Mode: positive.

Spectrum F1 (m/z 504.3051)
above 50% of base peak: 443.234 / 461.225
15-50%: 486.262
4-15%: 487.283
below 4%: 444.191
Tentative composition C23H48NNaO7P+. This scan alone may not settle the call. Some main peaks are unassigned, so the spectrum may be mixed. Eluted at 23.2 min.

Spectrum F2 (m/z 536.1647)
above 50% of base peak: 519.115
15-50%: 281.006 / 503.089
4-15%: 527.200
Reads as siloxane background ion. This scan alone may not settle the call. Estimated probability 0.93. Eluted at 23.3 min.

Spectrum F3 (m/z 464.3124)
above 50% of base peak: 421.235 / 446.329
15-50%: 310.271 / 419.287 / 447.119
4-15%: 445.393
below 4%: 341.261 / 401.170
Composition C23H47NO6P+; not identified further. This scan alone may not settle the call. Some main peaks are unassigned, so the spectrum may be mixed. Eluted at 23.3 min.

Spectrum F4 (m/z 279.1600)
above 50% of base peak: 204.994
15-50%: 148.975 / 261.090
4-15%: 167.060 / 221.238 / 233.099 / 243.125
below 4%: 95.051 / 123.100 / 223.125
Composition C16H23O4+; not identified further. This scan alone may not settle the call. Some main peaks are unassigned, so the spectrum may be mixed. Eluted at 23.4 min.

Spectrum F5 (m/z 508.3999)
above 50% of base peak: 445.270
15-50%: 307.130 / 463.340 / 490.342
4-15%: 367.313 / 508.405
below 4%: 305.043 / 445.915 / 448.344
Tentative composition C30H54NO5+. This scan alone may not settle the call. Some main peaks are unassigned, so the spectrum may be mixed. Eluted at 23.5 min.

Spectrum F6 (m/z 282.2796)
above 50% of base peak: 282.279 [precursor]
15-50%: 97.101 [C7H13+ loss of C11H23NO] / 247.242 [C18H31+ loss of H2O + NH3] / 265.253 [C18H33O+ loss of NH3]
4-15%: 95.086 [C7H11+ loss of C11H25NO] / 111.117 [C8H15+ loss of C10H21NO] / 114.091 [C6H12NO+ loss of C12H24] / 128.107 [C7H14NO+ loss of C11H22] / 135.117 [C10H15+ loss of C8H21NO] / 149.133 [C11H17+ loss of C7H19NO]
A weak lead: FA 18:1 amide, C18H35NO, [M+H]+. Estimated probability 0.61. Eluted at 23.6 min.

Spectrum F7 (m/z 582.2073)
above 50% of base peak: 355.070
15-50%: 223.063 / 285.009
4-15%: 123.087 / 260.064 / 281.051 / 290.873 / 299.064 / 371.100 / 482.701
Reads as siloxane background ion. Estimated probability 0.95. Eluted at 23.7 min.

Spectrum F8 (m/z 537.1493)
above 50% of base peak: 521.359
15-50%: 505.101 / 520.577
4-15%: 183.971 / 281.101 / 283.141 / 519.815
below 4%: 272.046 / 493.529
Reads as siloxane background ion. This scan alone may not settle the call. Estimated probability 0.93. Eluted at 23.8 min.

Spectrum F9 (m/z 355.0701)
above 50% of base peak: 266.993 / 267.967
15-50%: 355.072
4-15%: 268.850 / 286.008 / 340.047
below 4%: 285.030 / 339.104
Reads as siloxane background ion. This scan alone may not settle the call. Estimated probability 0.93. Eluted at 23.8 min.

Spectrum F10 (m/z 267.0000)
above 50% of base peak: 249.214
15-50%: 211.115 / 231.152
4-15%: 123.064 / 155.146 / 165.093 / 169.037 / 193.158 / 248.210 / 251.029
Reads as inorganic or metal-containing ion. This scan alone may not settle the call. Estimated probability 0.78. Eluted at 23.8 min.

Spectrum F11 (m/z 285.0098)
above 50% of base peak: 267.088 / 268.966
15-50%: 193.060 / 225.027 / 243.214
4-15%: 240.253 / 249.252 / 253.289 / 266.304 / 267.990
Reads as inorganic or metal-containing ion. This scan alone may not settle the call. Estimated probability 0.78. Eluted at 23.9 min.

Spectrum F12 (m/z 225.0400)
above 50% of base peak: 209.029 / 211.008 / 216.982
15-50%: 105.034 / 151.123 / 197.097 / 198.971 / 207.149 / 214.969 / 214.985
No confident formula. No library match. Eluted at 23.9 min.

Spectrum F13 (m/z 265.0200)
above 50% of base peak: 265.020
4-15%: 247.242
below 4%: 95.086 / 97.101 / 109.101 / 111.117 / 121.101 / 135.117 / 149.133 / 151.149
No confident formula. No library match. Eluted at 23.9 min.

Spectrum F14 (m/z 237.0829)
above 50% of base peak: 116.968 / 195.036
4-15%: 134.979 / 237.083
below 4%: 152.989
Probably not a sample metabolite as such: calcium adduct ion, CaC8H21O3S+. Estimated probability 0.93. Eluted at 24.0 min.

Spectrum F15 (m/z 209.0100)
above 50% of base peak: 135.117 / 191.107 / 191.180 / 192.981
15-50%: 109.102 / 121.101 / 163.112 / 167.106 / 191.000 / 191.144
Neutral losses: H2O to 191.000. No confident formula. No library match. Eluted at 24.0 min.

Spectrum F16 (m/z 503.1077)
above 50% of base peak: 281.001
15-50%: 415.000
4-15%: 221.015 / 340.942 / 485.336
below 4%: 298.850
Reads as siloxane background ion. This scan alone may not settle the call. Estimated probability 0.93. Eluted at 24.1 min.

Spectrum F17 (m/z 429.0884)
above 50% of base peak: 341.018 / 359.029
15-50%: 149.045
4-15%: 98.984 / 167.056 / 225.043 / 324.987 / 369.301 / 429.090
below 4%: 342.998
Reads as siloxane background ion. Estimated probability 0.95. Eluted at 24.1 min.

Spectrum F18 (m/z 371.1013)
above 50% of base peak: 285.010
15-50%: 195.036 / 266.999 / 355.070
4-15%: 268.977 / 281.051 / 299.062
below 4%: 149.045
Reads as siloxane background ion. Estimated probability 0.95. Eluted at 24.3 min.

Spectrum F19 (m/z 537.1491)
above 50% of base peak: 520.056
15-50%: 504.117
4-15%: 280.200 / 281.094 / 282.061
Reads as siloxane background ion. This scan alone may not settle the call. Estimated probability 0.93. Eluted at 24.3 min.

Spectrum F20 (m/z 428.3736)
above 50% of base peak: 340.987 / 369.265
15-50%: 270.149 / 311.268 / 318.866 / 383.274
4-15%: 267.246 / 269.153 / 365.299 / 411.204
Tentative composition C25H50NO4+. Some main peaks are unassigned, so the spectrum may be mixed. Eluted at 24.4 min.

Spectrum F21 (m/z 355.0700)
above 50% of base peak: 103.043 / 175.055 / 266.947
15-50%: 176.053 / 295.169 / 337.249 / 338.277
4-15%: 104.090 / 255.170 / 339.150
Reads as siloxane background ion. This scan alone may not settle the call. Estimated probability 0.93. Eluted at 24.5 min.

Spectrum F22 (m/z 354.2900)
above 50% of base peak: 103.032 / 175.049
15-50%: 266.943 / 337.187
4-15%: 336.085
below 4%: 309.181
Reads as siloxane background ion. This scan alone may not settle the call. Estimated probability 0.93. Eluted at 24.6 min.

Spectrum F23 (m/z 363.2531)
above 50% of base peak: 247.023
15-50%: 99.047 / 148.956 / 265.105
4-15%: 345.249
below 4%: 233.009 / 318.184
Composition C22H35O4+; not identified further. This scan alone may not settle the call. Some main peaks are unassigned, so the spectrum may be mixed. Eluted at 24.6 min.

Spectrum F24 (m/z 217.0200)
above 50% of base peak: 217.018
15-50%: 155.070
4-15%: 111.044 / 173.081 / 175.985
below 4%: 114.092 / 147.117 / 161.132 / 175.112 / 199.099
No confident formula. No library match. Eluted at 24.9 min.

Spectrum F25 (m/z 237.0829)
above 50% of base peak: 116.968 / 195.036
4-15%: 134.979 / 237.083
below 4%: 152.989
Probably not a sample metabolite as such: calcium adduct ion, CaC8H21O3S+. Estimated probability 0.93. Eluted at 24.9 min.

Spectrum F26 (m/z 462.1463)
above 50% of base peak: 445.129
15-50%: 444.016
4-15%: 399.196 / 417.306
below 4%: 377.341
Reads as siloxane background ion. This scan alone may not settle the call. Estimated probability 0.93. Eluted at 25.0 min.

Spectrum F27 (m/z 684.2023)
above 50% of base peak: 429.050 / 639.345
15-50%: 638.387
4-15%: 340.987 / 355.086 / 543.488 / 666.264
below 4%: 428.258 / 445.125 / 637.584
Reads as siloxane background ion. This scan alone may not settle the call. Estimated probability 0.93. Eluted at 25.2 min.

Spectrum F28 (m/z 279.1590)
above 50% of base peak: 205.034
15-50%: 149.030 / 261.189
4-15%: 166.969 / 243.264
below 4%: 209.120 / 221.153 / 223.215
Composition C16H23O4+; not identified further. This scan alone may not settle the call. Some main peaks are unassigned, so the spectrum may be mixed. Eluted at 25.2 min.

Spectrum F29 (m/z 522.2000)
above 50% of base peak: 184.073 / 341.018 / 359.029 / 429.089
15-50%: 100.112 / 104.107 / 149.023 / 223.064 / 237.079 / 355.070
By mass alone: 104.107 C5H14NO+, 100.112 C6H14N+. Commonly read as 104.107 (choline), though other structures fit. No confident formula. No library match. Eluted at 25.3 min.

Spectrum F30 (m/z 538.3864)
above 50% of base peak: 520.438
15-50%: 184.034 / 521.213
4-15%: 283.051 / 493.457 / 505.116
Tentative composition C27H57NO7P+. Some main peaks are unassigned, so the spectrum may be mixed. Eluted at 25.4 min.

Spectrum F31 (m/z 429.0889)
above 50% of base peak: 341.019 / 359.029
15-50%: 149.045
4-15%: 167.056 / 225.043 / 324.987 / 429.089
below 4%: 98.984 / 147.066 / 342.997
Reads as siloxane background ion. Estimated probability 0.95. Eluted at 25.5 min.

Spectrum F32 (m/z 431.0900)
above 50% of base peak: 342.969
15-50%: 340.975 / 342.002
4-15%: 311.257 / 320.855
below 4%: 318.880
Reads as inorganic or metal-containing ion. This scan alone may not settle the call. Estimated probability 0.75. Eluted at 25.6 min.

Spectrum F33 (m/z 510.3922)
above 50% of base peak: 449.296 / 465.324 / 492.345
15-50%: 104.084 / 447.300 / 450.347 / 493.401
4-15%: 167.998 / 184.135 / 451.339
Tentative composition C26H57NO6P+. Some main peaks are unassigned, so the spectrum may be mixed. Eluted at 25.7 min.

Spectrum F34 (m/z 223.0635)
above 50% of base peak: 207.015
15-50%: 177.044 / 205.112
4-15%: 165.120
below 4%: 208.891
Reads as siloxane background ion. This scan alone may not settle the call. Estimated probability 0.93. Eluted at 25.8 min.

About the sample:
Sample origin: Mus musculus
MS platform: LTQ Orbitrap Velos
Method: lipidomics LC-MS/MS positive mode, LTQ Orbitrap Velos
Time: 7 days
Material: lung
Dataset: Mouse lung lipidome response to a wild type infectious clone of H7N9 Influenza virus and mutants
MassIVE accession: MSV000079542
